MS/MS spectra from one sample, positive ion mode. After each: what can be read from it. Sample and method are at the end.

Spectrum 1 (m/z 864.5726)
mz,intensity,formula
361.272,9,
363.288,36,C23H39O3+
365.303,37,
385.273,31,
387.285,21,
389.300,15,
806.561,8,
829.538,11,C48H78O9P+ loss of H2O + NH3
847.550,38,C48H80O10P+ loss of NH3
864.573,100,precursor
Interpretation: Tentative composition C48H83NO10P+. Eluted at 5.2 min.

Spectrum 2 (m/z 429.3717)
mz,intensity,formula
88.115,4,
137.101,4,
165.092,48,C10H13O2+
177.088,4,
179.105,5,
205.122,8,C13H17O2+
219.147,5,
401.335,6,
411.355,4,
429.371,100,precursor
Interpretation: Ion formula C29H49O2+; adduct and structure open. This scan alone may not settle the call. Eluted at 5.2 min.

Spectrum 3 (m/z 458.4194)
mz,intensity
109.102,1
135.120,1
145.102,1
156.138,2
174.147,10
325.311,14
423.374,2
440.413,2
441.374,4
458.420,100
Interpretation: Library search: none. Formula: undetermined. By mass alone: 145.102 C11H13+, 109.102 C8H13+. Eluted at 5.1 min.

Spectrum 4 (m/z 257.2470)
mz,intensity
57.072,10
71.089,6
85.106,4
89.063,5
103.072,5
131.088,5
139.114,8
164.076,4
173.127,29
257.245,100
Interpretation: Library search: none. Formula: undetermined. Eluted at 5.1 min.

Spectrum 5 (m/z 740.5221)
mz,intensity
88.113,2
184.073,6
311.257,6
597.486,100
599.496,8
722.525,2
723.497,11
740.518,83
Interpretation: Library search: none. Formula candidates: C41H75NO8P+ 0.53. Assuming C41H75NO8P+: assigned ions: 723.497 C41H72O8P+, 311.257 C19H35O3+, 184.073 C5H15NO4P+. Neutral losses: NH3 to 723.497. Eluted at 5.3 min.

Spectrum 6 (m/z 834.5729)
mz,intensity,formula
184.072,3,
293.225,2,
311.236,5,
313.273,28,
385.274,4,C25H37O3+
489.301,3,
561.311,2,
623.506,3,
641.509,9,
649.517,100,
Interpretation: Tentative composition C48H76N5O7+. Another ion of the same compound would help confirm this. Eluted at 5.3 min.

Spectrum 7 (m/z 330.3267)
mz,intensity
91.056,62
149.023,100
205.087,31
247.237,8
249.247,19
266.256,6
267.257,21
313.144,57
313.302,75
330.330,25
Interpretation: Tentative composition C20H42NO2+. What was isolated is the M+2 isotope of that ion. Eluted at 5.2 min.

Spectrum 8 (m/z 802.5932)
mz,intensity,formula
184.073,100,C5H15NO4P+
219.176,3,
661.544,3,
784.583,93,C44H83NO8P+ loss of H2O
785.478,3,
799.962,3,
Interpretation: C44H85NO9P+; most likely C44H84NO9P as [M+H]+. No structure assigned. Likely class: Glycerophospholipids. Eluted at 5.3 min.

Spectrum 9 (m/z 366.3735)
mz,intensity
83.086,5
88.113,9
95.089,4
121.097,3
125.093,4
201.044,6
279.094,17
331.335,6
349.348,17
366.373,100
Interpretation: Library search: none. Formula: undetermined. Neutral losses: NH3 to 349.348. By mass alone: 88.113 C5H14N+, 83.086 C6H11+. Eluted at 5.4 min.

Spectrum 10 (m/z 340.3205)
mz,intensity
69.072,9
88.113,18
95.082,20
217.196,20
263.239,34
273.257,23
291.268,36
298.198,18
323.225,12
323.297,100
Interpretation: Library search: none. Formula candidates: C21H42NO2+ 0.85. If right, neutral C21H41NO2, [M+H]+. Assuming C21H42NO2+: fragments: 323.297 C21H39O2+, 291.268 C20H35O+, 273.257 C20H33+, 263.239 C18H31O+, 88.113 C5H14N+. Neutral losses: NH3 to 323.297. Eluted at 5.1 min.

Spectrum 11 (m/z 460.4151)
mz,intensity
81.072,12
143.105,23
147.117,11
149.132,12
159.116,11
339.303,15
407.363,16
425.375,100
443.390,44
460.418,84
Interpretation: Tentative composition C30H54NO2+. Another ion of the same compound would help confirm this. Eluted at 5.1 min.

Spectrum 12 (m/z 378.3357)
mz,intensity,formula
81.072,7,
93.071,7,C7H9+
121.102,15,C9H13+
135.116,11,
177.164,7,C13H21+
191.179,6,C14H23+
277.218,9,C18H29O2+
315.271,12,C22H35O+ loss of C2H9NO
361.311,100,C24H41O2+ loss of NH3
378.337,86,precursor
Interpretation: A weak lead: FA 22:4 ethyl ester, C24H40O2, [M+NH4]+. Eluted at 5.2 min.

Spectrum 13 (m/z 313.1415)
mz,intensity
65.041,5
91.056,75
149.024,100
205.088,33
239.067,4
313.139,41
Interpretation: Tentative composition C19H21O4+. This scan alone may not settle the call. Eluted at 5.3 min.

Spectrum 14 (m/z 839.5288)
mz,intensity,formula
184.072,2,
340.286,1,C20H38NO3+
623.501,7,
626.526,1,
627.533,1,
649.503,2,
650.517,12,
663.490,20,
822.528,6,C48H71N4NaO6+•
839.526,100,precursor
Interpretation: Tentative composition C48H72N4NaO7+. Another ion of the same compound would help confirm this. Eluted at 5.3 min.

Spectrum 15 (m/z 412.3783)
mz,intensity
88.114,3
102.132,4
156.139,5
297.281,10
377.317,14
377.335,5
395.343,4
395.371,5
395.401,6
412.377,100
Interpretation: Ion formula C25H50NO3+; adduct and structure open. This scan alone may not settle the call. Eluted at 5.2 min.

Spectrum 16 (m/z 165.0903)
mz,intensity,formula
67.055,9,C5H7+ loss of C5H6O2
77.039,9,C6H5+ loss of C4H8O2
91.054,7,C7H7+ loss of C3H6O2
107.047,7,
109.099,6,
119.088,15,
121.065,5,C8H9O+ loss of C2H4O
122.075,10,
137.096,27,C9H13O+ loss of CO
165.091,100,precursor
Interpretation: Tentative composition C10H13O2+. The call may need more than this one scan. Eluted at 5.4 min.

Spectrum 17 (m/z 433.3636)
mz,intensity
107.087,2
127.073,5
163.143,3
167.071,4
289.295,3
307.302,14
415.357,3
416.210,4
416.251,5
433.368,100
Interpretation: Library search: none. Formula: undetermined. Neutral losses: H2O to 415.357. By mass alone: 107.087 C8H11+. Eluted at 5.4 min.

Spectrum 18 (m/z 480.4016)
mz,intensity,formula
139.074,5,
289.291,6,C21H37+
307.301,7,C21H39O+
399.371,4,
403.360,3,
417.369,7,
427.353,5,
445.368,100,C29H49O3+ loss of H2O + NH3
463.375,13,
480.404,29,precursor
Interpretation: C29H54NO4+; most likely C29H50O4 as [M+NH4]+. No structure assigned. Eluted at 5.0 min.
Possible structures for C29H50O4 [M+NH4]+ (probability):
- Alpha-Tocospiro A, CC(=O)C1(O)C(C)=C(C)C(=O)C12CCC(C)(CCCC(C)CCCC(C)CCCC(C)C)O2: 19%
- CC1=C(C)C(=O)C2(CCC(C)(O)CCCC(C)CCCC(C)CCCC(C)C)OC2(C)C1=O: 12%
- CC(=O)C12OC(C)(CCCC(C)CCCC(C)CCCC(C)C)CCC1(O)C(=O)C(C)=C2C: 7%
- none of these: 62%

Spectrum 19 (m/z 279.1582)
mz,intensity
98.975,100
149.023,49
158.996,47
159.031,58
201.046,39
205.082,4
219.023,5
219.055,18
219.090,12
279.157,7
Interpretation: Reads as calcium adduct ion (CaC10H27N2O4+). Eluted at 5.1 min.

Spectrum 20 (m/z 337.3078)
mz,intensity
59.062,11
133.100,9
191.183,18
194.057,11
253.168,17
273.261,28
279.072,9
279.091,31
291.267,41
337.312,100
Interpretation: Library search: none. Formula: undetermined. Neutral losses: C2H6O to 291.267. Eluted at 5.5 min.

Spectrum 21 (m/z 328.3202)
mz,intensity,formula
97.102,4,C7H13+
121.101,5,C9H13+
135.118,8,
149.132,5,C11H17+
163.149,4,
191.180,3,
247.243,28,C18H31+ loss of C2H11NO2
265.252,34,C18H33O+ loss of C2H9NO
311.295,100,C20H39O2+ loss of NH3
328.322,32,precursor
Interpretation: Likely the lipid FA 18:1 ethyl ester (C20H38O2, [M+NH4]+). Eluted at 5.2 min.

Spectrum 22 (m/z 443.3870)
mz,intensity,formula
135.114,7,
147.117,5,C11H15+
149.130,5,
159.114,5,
161.134,6,
173.132,5,
339.299,5,
383.252,9,
425.378,55,C30H49O+ loss of H2O
443.389,100,precursor
Interpretation: Ion formula C30H51O2+; adduct and structure open. This scan alone may not settle the call. Eluted at 5.1 min.

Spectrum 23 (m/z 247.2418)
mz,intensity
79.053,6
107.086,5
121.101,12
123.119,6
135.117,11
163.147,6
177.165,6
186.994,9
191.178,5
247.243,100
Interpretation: Tentative composition C18H31+. This scan alone may not settle the call. Eluted at 5.3 min.

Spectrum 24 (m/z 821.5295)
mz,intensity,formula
184.072,3,
339.290,38,C21H39O3+
361.270,1,
385.272,21,
460.246,3,
638.479,6,
762.467,6,
785.498,1,
803.523,5,C46H76O9P+ loss of H2O
821.535,100,precursor
Interpretation: Tentative composition C46H78O10P+. Eluted at 5.0 min.

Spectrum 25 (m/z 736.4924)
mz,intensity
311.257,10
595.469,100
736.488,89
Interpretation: Tentative composition C41H71NO8P+. Eluted at 5.4 min.

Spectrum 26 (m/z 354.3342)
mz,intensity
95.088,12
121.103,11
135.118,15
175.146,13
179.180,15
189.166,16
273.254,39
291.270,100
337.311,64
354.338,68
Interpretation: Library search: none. Formula: undetermined. By mass alone: 135.118 C10H15+. Eluted at 5.5 min.

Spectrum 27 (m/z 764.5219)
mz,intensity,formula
311.260,3,
337.268,4,
339.286,4,
579.535,3,
616.161,5,
617.174,24,
621.486,100,
623.504,22,C41H67O4+
747.496,11,C43H72O8P+ loss of NH3
764.520,77,precursor
Interpretation: Tentative composition C43H75NO8P+. Likely class: Glycerophospholipids. Eluted at 5.2 min.

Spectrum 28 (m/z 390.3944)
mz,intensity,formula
57.035,9,
71.086,3,
75.047,6,
93.056,11,
330.240,7,
355.271,8,
373.336,12,
373.368,100,C23H49O3+ loss of NH3
390.391,42,precursor
Interpretation: Likely the lipid MG O-20:0 (C23H48O3, [M+NH4]+). Eluted at 5.3 min.

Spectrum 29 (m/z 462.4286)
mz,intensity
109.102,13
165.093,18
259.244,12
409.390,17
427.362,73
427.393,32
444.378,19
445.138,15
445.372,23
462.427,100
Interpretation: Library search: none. Formula: undetermined. Neutral losses: H2O + NH3 to 427.393. By mass alone: 109.102 C8H13+. Eluted at 5.2 min.

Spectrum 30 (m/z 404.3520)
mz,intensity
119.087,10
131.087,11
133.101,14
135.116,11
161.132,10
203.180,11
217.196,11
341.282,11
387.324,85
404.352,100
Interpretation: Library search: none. Formula: undetermined. By mass alone: 133.101 C10H13+, 119.087 C9H11+. Eluted at 5.5 min.

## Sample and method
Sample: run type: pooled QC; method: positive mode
Study: Metabolomics Workbench ST000674 - GNPS - Bmal1-ethanol based diet and liver injury
Repository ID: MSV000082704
